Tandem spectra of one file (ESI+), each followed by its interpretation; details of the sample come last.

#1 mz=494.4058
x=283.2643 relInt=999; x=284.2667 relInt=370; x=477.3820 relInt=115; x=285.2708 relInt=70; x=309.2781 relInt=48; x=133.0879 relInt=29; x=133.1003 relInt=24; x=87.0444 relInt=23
Ion formula C26H56NO7+; adduct and structure open. Some main peaks are unassigned, so the spectrum may be mixed. It comes off at 453 s.

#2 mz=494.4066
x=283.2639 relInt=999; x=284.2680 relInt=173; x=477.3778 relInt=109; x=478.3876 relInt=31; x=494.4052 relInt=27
Ion formula C26H56NO7+; adduct and structure open. Some main peaks are unassigned, so the spectrum may be mixed. It comes off at 453 s.

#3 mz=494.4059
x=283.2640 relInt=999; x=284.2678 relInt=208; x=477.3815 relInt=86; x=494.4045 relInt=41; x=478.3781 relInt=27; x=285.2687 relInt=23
No confident match or formula. It comes off at 455 s.

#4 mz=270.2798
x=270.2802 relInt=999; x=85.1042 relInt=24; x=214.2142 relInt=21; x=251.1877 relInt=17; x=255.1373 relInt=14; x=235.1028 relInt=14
Tentative composition C17H36NO+. A better scan would help confirm this. It comes off at 457 s.

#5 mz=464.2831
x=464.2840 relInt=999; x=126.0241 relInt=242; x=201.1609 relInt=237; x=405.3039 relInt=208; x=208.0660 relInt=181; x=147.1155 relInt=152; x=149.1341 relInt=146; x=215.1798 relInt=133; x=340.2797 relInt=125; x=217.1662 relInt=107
Tentative composition C26H42NO4S+. It comes off at 459 s.

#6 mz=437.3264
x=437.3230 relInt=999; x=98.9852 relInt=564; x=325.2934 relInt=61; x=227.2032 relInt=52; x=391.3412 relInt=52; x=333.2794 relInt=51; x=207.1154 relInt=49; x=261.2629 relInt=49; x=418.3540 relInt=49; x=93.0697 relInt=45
Fragments with one fitting formula: 93.0697 C7H9+. It comes off at 462 s.

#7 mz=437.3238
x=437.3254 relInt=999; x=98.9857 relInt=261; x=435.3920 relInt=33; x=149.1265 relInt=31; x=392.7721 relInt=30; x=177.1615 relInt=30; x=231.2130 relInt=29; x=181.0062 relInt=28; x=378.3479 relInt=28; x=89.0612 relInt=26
Tentative composition C24H46NaO5+. This ion alone may not settle the call. It comes off at 463 s.

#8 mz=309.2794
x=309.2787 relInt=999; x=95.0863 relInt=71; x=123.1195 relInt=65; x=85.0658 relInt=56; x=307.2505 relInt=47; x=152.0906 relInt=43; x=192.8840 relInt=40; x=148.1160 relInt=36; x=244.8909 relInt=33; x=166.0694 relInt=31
Tentative composition C20H37O2+. A better scan would help confirm this. It comes off at 463 s.

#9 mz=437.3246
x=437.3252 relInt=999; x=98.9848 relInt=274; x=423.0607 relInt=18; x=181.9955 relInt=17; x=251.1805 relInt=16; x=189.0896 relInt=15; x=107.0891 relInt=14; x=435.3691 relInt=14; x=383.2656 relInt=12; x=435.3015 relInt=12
Tentative composition C24H46NaO5+. This ion alone may not settle the call. It comes off at 463 s.

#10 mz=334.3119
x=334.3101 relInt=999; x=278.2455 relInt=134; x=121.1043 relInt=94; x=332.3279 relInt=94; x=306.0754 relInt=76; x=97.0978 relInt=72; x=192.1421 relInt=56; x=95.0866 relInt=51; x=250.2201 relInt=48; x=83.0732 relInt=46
Tentative composition C22H40NO+. A better scan would help confirm this. It comes off at 464 s.

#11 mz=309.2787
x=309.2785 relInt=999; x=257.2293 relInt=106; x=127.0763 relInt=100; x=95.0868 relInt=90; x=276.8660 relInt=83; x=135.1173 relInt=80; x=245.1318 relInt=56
Tentative composition C20H37O2+. It comes off at 464 s.

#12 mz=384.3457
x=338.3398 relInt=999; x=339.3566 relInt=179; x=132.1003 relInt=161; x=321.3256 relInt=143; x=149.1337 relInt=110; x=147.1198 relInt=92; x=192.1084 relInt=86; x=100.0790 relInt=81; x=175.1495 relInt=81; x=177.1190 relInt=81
Tentative composition C23H46NO3+. It comes off at 464 s.
Annotated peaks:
338.3398: C22H44NO+

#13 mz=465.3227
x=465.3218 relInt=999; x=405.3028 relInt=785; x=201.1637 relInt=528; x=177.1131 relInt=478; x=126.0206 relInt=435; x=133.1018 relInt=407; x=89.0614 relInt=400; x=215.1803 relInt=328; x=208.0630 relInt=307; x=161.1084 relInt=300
Tentative composition C27H45O6+. A better scan would help confirm this. It comes off at 465 s.

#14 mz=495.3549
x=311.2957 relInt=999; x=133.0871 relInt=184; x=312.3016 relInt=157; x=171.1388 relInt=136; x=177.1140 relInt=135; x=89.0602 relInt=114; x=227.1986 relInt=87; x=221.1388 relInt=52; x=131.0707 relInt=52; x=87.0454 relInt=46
Tentative composition C24H52N2O6P+. A better scan would help confirm this. It comes off at 472 s.
Annotated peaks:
131.0707: C6H11O3+
311.2957: C20H39O2+

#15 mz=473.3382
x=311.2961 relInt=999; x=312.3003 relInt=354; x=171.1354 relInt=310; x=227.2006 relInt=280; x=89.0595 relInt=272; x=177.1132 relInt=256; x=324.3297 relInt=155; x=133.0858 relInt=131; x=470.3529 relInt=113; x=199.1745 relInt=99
Tentative composition C31H46NaO2+. A better scan would help confirm this. It comes off at 473 s.

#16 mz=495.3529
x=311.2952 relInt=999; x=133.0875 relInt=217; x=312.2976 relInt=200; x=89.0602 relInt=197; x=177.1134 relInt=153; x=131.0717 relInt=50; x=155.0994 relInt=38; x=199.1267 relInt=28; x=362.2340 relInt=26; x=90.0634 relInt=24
Tentative composition C24H52N2O6P+. A better scan would help confirm this. It comes off at 474 s.
Annotated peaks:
311.2952: C20H39O2+

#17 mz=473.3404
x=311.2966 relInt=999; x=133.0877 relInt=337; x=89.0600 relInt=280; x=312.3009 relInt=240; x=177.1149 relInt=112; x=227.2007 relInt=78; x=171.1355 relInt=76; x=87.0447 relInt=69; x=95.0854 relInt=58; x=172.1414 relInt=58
Tentative composition C31H46NaO2+. A better scan would help confirm this. It comes off at 474 s.

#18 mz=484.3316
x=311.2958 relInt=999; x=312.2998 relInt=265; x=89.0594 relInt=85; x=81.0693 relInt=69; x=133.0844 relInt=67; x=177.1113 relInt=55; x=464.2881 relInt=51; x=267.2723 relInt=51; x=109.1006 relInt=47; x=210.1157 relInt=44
Fragments with one fitting formula: 89.0594 C4H9O2+, 81.0693 C6H9+. It comes off at 474 s.

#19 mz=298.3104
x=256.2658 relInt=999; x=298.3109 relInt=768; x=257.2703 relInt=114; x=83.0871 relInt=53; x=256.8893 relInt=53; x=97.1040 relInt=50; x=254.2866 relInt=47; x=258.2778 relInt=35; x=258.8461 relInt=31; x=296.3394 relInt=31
Ion formula C19H40NO+; adduct and structure open. A better scan would help confirm this. It comes off at 474 s.

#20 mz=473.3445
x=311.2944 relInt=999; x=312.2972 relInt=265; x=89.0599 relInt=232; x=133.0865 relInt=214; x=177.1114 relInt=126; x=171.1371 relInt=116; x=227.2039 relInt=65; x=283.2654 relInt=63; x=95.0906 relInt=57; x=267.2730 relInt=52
Tentative composition C26H49O7+. A better scan would help confirm this. It comes off at 475 s.
Annotated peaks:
171.1371: C10H19O2+
311.2944: C20H39O2+
Possible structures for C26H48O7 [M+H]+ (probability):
2,2-dicyclohexyl-1,4,7,10,13,16,19-heptaoxacyclohenicosane, C1CCC(C2(C3CCCCC3)COCCOCCOCCOCCOCCOCCO2)CC1, p=24%
not listed, p=76%

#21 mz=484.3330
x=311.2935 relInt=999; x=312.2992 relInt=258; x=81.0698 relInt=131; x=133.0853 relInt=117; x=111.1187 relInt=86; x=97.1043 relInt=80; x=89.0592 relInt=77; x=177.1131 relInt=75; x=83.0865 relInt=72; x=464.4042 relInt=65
Fragments with one fitting formula: 89.0592 C4H9O2+, 81.0698 C6H9+. It comes off at 475 s.

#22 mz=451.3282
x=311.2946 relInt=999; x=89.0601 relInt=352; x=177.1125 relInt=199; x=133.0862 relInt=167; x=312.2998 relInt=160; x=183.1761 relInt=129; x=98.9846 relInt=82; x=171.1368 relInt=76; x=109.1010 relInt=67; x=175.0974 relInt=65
Candidate ion formulas, none certain: C23H47O8+ 0.13. Fragments with one fitting formula: 109.1010 C8H13+, 89.0601 C4H9O2+. Possible markers: 89.0601 (polyethylene glycol unit). It comes off at 476 s.

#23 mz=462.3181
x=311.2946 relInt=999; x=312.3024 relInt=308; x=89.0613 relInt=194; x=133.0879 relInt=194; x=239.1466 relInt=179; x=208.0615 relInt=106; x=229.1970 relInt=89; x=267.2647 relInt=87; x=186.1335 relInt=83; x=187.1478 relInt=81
Tentative composition C27H44NO5+. A better scan would help confirm this. It comes off at 476 s.
Annotated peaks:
187.1478: C14H19+
311.2946: C20H39O2+
Possible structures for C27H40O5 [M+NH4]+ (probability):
Nummularogenin, CC1CCC2(OC1)OC1CC3C4CCC5CC(O)C(=O)CC5(C)C4CC(=O)C3(C)C1C2C, p=7%
CC1CCC2(OC1)OC1CC3C4CCC5CC(O)CCC5(C)C4C(=O)C(=O)C3(C)C1C2C, p=6%
Kammogenin, CC1CCC2(OC1)OC1CC3C4CC=C5CC(O)C(O)CC5(C)C4CC(=O)C3(C)C1C2C, p=5%
CC1COC2(OC3CC4C5CCC6CC(O)CCC6(C)C5CC(=O)C4(C)C3C2C)C(=O)C1, p=3%
not listed, p=79%

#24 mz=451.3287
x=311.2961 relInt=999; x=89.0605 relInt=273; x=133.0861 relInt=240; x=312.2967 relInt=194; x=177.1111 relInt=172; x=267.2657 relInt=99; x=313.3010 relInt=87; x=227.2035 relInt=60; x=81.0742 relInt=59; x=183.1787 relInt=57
Fragments with one fitting formula: 89.0605 C4H9O2+. Possible markers: 89.0605 (polyethylene glycol unit). It comes off at 476 s.

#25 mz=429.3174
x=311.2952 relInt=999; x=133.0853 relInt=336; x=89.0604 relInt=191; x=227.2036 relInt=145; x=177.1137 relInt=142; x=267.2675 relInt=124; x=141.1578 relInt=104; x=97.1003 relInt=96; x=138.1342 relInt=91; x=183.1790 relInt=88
Fragments with one fitting formula: 97.1003 C7H13+, 89.0604 C4H9O2+. Possible markers: 89.0604 (polyethylene glycol unit). It comes off at 477 s.

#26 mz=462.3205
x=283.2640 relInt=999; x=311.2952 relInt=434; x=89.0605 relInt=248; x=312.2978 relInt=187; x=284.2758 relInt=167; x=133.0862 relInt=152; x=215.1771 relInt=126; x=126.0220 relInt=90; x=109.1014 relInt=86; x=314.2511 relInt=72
Tentative composition C27H44NO5+. It comes off at 478 s.
Annotated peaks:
109.1014: C8H13+
283.2640: C18H35O2+
311.2952: C20H39O2+

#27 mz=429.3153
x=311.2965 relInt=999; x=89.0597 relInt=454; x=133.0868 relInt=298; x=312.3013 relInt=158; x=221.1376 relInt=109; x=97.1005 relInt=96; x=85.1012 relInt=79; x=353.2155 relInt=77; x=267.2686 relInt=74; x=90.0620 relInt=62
Fragments with one fitting formula: 97.1005 C7H13+, 89.0597 C4H9O2+, 85.1012 C6H13+. Possible markers: 89.0597 (polyethylene glycol unit). It comes off at 478 s.

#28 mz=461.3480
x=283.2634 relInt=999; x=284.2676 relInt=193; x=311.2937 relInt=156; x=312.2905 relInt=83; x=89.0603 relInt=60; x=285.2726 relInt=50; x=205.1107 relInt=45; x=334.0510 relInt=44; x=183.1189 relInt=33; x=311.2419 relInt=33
Tentative composition C25H49O7+. A better scan would help confirm this. It comes off at 478 s.
Annotated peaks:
283.2634: C18H35O2+
311.2937: C20H39O2+
Possible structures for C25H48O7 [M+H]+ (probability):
CCCCCCCCCCCCCCCC(=O)OCCOCCOCCOCC(=O)OC, p=7%
CCCCCCCCCCCCCCCC(=O)OCCOCCOCCOCCC(=O)O, p=6%
not listed, p=87%

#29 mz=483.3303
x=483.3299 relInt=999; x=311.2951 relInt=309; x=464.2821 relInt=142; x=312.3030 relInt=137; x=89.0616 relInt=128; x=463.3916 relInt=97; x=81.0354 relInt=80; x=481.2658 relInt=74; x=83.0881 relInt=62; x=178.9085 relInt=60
Tentative composition C25H48NaO7+. This ion alone may not settle the call. It comes off at 478 s.

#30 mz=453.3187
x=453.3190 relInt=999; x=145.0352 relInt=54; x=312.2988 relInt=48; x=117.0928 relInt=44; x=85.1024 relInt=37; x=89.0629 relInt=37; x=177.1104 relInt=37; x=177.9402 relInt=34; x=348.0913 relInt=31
Tentative composition C24H46NaO6+. A better scan would help confirm this. It comes off at 482 s.

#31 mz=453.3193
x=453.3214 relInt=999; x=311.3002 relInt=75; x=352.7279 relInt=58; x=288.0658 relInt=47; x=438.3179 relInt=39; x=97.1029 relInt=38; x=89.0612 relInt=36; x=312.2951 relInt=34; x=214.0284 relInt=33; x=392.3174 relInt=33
Tentative composition C26H45O6+. A better scan would help confirm this. It comes off at 482 s.

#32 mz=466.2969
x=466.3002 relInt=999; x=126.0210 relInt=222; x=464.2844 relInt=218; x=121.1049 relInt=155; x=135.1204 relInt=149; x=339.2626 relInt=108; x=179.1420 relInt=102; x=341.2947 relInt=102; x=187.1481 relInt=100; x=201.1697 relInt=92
[M+H-H2O]+ of C26H45NO5S; a weak lead is Taurolithocholic acid, CC(CCC(=O)NCCS(=O)(=O)O)C1CCC2C3CCC4CC(O)CCC4(C)C3CCC12C or something close to it. It comes off at 484 s.

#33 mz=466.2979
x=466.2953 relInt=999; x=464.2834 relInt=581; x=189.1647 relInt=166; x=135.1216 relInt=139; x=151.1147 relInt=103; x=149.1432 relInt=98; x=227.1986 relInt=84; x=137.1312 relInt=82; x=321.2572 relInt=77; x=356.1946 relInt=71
Tentative composition C26H44NO4S+. It comes off at 486 s.

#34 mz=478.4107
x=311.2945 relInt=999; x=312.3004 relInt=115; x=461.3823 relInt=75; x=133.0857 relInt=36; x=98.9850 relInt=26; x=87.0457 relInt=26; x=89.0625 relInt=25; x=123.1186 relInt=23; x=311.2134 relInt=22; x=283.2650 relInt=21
Ion formula C26H56NO6+; adduct and structure open. Some main peaks are unassigned, so the spectrum may be mixed. It comes off at 488 s.

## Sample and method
Species: Homo sapiens
Acquired on: maXis impact HD
Study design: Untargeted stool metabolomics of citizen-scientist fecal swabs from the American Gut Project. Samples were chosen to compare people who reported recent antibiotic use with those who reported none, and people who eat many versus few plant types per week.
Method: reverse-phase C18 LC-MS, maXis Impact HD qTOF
Extract: 90% ethanol-water
Material: stool (fecal swab)
Dataset: American Gut Phase 1 - Metabolomics
Repository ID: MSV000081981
